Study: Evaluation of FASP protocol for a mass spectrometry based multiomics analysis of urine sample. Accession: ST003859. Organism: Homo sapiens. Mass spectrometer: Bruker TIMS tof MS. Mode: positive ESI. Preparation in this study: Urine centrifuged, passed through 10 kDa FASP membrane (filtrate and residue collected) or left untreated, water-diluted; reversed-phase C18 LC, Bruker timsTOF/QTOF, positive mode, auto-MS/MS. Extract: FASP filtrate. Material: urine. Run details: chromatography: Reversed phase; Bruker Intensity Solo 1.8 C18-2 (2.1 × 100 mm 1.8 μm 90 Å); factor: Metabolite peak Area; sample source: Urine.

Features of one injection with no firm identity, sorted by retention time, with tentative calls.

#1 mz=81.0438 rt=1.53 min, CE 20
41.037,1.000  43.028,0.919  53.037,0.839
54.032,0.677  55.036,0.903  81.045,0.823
Ion formula probably C4H5N2+. Estimated probability 0.60.
Peak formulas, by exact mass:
81.045 precursor
54.032 C3H4N+
41.037 C3H5+
Chance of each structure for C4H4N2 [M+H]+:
0.22 Pyrimidine, c1cncnc1
0.05 Pyrazine, c1cnccn1
0.73 none of these

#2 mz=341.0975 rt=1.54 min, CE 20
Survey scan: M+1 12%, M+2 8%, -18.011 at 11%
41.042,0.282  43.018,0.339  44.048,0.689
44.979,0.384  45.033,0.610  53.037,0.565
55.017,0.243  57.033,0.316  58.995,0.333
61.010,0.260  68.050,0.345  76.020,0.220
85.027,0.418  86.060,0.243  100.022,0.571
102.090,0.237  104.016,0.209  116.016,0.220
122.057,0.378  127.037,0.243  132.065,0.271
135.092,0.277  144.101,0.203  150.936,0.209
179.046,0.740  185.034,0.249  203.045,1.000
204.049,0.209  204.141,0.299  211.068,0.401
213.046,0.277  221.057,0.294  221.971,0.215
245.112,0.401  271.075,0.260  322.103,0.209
Losses from the precursor: C6H10O5 to 179.046. Low-mass fragments fit 86.060 C4H8NO+, 68.050 C4H6N+, 57.033 C3H5O+, 55.017 C3H3O+, 45.033 C2H5O+, 44.048 C2H6N+, 43.018 C2H3O+. No confident formula. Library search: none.

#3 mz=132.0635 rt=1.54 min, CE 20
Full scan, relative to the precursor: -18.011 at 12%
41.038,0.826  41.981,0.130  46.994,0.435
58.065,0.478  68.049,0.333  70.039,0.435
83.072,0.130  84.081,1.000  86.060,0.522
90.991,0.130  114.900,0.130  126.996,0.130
Likely formula C5H9NO3 ([M+H]+, ion C5H10NO3+). Likely class: Carboxylic acids and derivatives. Estimated probability 0.87.
Peak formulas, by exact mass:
86.060 C4H8NO+
68.049 C4H6N+
58.065 C3H8N+
41.038 C3H5+
Chance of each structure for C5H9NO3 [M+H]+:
0.43 4-hydroxyproline, O=C(O)C1CC(O)CN1
0.57 none of these

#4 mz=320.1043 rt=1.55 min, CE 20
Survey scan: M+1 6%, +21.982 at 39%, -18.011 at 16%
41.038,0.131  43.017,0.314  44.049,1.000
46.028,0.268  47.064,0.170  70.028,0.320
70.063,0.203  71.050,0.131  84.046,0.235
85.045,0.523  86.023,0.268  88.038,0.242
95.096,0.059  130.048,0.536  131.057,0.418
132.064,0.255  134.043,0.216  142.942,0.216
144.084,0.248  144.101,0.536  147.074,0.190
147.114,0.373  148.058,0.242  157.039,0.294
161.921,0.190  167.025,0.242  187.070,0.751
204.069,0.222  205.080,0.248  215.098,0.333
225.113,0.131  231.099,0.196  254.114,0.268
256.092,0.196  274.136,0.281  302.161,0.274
Low-mass fragments fit 147.074 C5H11N2O3+, 132.064 C5H10NO3+, 88.038 C3H6NO2+, 86.023 C3H4NO2+, 70.063 C4H8N+, 70.028 C3H4NO+, 44.049 C2H6N+, 43.017 C2H3O+, 41.038 C3H5+. Often a marker: 70.063 (proline immonium); isomers are possible. No confident formula. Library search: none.

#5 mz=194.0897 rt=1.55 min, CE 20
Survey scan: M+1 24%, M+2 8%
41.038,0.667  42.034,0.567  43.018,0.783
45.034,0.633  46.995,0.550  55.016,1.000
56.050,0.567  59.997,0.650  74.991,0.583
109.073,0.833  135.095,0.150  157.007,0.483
Low-mass fragments fit 56.050 C3H6N+, 55.016 C3H3O+, 45.034 C2H5O+, 43.018 C2H3O+, 42.034 C2H4N+, 41.038 C3H5+. No confident formula. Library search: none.

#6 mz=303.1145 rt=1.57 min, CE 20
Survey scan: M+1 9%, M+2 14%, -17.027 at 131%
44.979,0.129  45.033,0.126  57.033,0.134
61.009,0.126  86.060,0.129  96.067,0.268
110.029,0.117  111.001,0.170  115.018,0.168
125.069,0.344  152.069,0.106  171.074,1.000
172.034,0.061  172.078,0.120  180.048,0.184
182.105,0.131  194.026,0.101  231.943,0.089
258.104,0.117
Ion formula probably C12H19N2O7+. Another ion of the same compound would help confirm this. Estimated probability 0.71.
Peak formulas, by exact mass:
180.048 C5H10NO6+
171.074 C7H11N2O3+
152.069 C8H10NO2+
125.069 C6H9N2O+
86.060 C4H8NO+
57.033 C3H5O+
45.033 C2H5O+

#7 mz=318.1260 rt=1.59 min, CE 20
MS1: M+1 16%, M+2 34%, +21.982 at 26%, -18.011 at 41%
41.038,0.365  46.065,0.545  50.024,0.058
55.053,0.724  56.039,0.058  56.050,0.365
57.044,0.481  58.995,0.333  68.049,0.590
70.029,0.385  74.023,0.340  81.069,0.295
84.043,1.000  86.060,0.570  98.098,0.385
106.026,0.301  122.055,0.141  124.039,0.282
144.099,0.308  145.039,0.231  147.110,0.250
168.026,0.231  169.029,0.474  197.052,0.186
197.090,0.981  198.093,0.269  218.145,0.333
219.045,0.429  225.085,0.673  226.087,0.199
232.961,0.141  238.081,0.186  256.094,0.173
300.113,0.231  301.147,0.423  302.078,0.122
Low-mass fragments fit 147.110 C6H15N2O2+, 86.060 C4H8NO+, 74.023 C2H4NO2+, 70.029 C3H4NO+, 57.044 C2H5N2+, 56.050 C3H6N+, 55.053 C4H7+, 46.065 C2H8N+, 41.038 C3H5+. Candidate ion formulas, none certain: C12H20N3O7+, score 0.30. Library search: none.

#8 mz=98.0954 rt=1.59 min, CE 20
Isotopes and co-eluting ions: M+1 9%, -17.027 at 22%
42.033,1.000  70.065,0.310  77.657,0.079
Ion formula probably C6H12N+. Estimated probability 0.68.
Peak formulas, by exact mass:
70.065 C4H8N+
42.033 C2H4N+

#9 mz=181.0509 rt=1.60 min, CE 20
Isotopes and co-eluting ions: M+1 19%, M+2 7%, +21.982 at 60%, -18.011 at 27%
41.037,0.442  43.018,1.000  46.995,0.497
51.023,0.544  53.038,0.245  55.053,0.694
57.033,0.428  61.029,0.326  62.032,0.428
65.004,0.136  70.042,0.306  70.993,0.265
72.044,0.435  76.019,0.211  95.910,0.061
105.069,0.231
Ion formula probably C6H13O4S+. This scan alone may not settle the call. Estimated probability 0.73.
Peak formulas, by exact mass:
70.993 C3H3S+
65.004 CH5OS+
61.029 C2H5O2+
57.033 C3H5O+
55.053 C4H7+
53.038 C4H5+
51.023 C4H3+
46.995 CH3S+
43.018 C2H3O+
41.037 C3H5+

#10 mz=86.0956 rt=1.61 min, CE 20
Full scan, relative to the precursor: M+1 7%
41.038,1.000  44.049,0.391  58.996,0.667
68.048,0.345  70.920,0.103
Ion formula probably C5H12N+. Estimated probability 0.71.
Peak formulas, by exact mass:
44.049 C2H6N+
41.038 C3H5+

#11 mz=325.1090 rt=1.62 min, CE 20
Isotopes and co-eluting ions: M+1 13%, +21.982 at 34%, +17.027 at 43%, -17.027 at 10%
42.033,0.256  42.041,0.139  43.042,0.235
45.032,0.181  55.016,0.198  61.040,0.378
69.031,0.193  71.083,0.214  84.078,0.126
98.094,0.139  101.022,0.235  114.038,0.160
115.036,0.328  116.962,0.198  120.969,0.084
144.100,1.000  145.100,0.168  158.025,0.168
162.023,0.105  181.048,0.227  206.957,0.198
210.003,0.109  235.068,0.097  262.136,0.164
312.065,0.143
Ion formula probably C12H21O10+. This scan alone may not settle the call. Much of the strong signal is not assigned to this ion.

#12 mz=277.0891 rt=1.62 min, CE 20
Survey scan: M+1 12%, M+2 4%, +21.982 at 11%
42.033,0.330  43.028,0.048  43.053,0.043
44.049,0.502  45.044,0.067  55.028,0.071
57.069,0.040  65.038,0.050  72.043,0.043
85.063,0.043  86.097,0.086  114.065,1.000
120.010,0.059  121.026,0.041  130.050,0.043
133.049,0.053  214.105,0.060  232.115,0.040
Ion formula probably C12H13N4O4+. This scan alone may not settle the call. Estimated probability 0.77.
Peak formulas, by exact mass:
130.050 C5H8NO3+
114.065 C4H8N3O+
72.043 C3H6NO+
65.038 C5H5+
57.069 C4H9+
55.028 C2H3N2+
44.049 C2H6N+
43.053 C3H7+
42.033 C2H4N+

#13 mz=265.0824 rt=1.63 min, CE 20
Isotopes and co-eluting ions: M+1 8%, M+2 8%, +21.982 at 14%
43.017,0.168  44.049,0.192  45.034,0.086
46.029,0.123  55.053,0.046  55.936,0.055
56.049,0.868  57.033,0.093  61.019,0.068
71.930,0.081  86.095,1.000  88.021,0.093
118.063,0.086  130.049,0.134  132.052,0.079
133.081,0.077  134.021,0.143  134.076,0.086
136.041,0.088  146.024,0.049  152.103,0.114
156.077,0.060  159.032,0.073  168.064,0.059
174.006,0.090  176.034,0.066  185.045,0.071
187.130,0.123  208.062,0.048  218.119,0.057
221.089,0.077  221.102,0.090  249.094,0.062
Low-mass fragments fit 86.095 C5H12N+, 57.033 C3H5O+, 56.049 C3H6N+, 45.034 C2H5O+, 44.049 C2H6N+, 43.017 C2H3O+. Often a marker: 86.095 (leucine or isoleucine immonium); isomers are possible. Candidate ion formulas, none certain: C9H17N2O5S+, score 0.17. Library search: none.

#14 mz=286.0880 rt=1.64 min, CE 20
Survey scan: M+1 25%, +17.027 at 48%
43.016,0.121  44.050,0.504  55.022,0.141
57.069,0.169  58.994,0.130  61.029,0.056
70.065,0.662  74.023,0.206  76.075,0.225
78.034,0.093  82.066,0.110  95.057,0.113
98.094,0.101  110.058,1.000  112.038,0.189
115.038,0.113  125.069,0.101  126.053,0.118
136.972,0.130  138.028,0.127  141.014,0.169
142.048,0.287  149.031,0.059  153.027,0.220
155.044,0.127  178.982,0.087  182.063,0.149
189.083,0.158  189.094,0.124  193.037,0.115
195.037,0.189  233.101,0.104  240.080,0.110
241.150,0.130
Ion formula probably C12H16NO7+. This scan alone may not settle the call. Estimated probability 0.79.
Peak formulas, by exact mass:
182.063 C5H12NO6+
142.048 C6H8NO3+
136.972 C2HO7+
126.053 C6H8NO2+
115.038 C5H7O3+
112.038 C5H6NO2+
110.058 C6H8NO+
98.094 C6H12N+
82.066 C5H8N+
78.034 C5H4N+
76.075 C3H10NO+
74.023 C2H4NO2+
70.065 C4H8N+
61.029 C2H5O2+
57.069 C4H9+
44.050 C2H6N+
43.016 C2H3O+
Chance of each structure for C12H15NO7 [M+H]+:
0.15 Nc1ccc(OC2OC(C(=O)O)C(O)C(O)C2O)cc1
0.07 Nc1ccccc1OC1OC(C(=O)O)C(O)C(O)C1O
0.03 6-(3-aminophenoxy)-3,4,5-trihydroxyoxane-2-carboxylic acid, Nc1cccc(OC2OC(C(=O)O)C(O)C(O)C2O)c1
0.75 none of these

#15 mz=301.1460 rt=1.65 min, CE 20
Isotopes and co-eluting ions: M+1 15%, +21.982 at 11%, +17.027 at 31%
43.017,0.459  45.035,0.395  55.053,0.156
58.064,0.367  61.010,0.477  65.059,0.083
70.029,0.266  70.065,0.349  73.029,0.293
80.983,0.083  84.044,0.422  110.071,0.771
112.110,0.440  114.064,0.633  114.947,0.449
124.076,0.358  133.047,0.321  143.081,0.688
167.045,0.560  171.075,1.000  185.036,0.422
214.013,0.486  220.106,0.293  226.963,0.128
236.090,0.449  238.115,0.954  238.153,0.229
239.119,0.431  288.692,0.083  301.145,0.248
Low-mass fragments fit 112.110 C7H14N+, 73.029 C3H5O2+, 70.065 C4H8N+, 70.029 C3H4NO+, 58.064 C3H8N+, 55.053 C4H7+, 45.035 C2H5O+, 43.017 C2H3O+. Often a marker: 70.065 (proline immonium); isomers are possible. No confident formula. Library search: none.

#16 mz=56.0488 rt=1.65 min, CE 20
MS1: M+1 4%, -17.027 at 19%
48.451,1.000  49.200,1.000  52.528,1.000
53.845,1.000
Ion formula probably C3H6N+. May be an in-source fragment.
